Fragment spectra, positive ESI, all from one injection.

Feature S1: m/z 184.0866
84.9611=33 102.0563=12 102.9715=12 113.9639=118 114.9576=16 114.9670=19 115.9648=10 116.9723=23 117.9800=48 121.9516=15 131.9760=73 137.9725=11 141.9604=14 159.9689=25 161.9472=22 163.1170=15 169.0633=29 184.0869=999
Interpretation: Likely inorganic or metal-containing ion. Eluted at 134 s.

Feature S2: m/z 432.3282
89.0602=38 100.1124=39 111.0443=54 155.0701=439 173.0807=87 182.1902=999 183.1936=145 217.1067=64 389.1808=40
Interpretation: Tentative formulas, best first: C23H46NO6+ (score 0.13, explains 80%). Eluted at 155 s.

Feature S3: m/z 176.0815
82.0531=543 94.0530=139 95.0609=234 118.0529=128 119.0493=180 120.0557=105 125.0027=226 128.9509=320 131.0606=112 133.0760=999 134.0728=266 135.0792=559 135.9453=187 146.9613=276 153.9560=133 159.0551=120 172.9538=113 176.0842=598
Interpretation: Precursor loses NH3 to 159.0551, CH3NO to 131.0606. Low-mass fragments fit 95.0609 C5H7N2+. Tentative formulas, best first: C9H10N3O+ (score 0.90, explains 64%). If right, neutral C9H9N3O, [M+H]+. Eluted at 160 s.

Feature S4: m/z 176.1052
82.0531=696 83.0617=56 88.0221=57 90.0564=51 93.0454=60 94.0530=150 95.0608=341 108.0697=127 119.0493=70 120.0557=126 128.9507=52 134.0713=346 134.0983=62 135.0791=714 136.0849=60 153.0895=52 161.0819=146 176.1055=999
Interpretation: Low-mass fragments fit 90.0564 C3H8NO2+, 83.0617 C4H7N2+. Eluted at 185 s.

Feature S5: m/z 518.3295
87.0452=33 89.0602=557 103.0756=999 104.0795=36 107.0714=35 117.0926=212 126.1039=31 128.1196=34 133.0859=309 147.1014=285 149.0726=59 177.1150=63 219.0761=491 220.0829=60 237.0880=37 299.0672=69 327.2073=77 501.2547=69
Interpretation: Low-mass fragments fit 117.0926 C6H13O2+, 89.0602 C4H9O2+. Often a marker: 89.0602 (polyethylene glycol unit); isomers are possible. Eluted at 194 s.

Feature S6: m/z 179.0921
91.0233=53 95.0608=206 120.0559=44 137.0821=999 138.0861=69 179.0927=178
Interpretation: Precursor loses C2H2O to 137.0821. C8H11N4O+; most likely C8H10N4O as [M+H]+. No structure assigned. Eluted at 195 s.

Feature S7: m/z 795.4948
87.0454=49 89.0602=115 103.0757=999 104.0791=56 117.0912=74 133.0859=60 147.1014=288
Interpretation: Tentative composition C36H75O18+. Eluted at 210 s.
Structure candidates for C36H74O18 [M+H]+, most likely first: COCCOCCOCCOCCOCCOCCOCCOCCOCCOCCOCCOCCOCCOCCOCCOCCOCCOC (0.42); COCCOCCOCCOCCOCCOCC(COCCOCCOCCOCCOCCOC)OCCOCCOCCOCCOCCOC (0.04); other (0.54)

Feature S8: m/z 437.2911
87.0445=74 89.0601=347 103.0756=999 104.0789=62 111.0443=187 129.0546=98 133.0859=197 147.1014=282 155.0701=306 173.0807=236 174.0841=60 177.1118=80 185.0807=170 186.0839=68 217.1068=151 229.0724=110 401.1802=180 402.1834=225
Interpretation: Low-mass fragments fit 89.0601 C4H9O2+, 87.0445 C4H7O2+. Often a marker: 89.0601 (polyethylene glycol unit); isomers are possible. Tentative formulas, best first: C25H41O6+ (score 0.32, explains 77%). Eluted at 211 s.

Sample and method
Organism or sample type: Homo sapiens
Acquired on: Q Exactive
Study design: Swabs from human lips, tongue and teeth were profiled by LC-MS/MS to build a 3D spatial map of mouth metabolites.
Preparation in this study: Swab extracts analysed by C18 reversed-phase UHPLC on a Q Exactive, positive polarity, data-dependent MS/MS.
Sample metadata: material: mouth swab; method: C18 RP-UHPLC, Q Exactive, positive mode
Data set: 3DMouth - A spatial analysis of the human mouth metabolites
Tags: Human, Swab, Mouth, Teeth
